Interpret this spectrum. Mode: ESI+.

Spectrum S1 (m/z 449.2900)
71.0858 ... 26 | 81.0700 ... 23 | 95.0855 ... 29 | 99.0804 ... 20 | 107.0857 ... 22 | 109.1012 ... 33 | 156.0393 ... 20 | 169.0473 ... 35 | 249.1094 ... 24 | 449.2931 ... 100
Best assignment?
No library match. No confident formula. Small ions: 109.1012 C8H13+, 107.0857 C8H11+, 95.0855 C7H11+, 81.0700 C6H9+, 71.0858 C5H11+. Eluted at 247 s.

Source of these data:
Species: Homo sapiens
Acquired on: Q Exactive
Study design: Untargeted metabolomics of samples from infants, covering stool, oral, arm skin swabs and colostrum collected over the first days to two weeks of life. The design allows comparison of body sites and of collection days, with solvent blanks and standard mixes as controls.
Extract: ethanol-water (9:1)
Method: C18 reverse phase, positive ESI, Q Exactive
Material: oral cavity swab
Time: day 4
Accession: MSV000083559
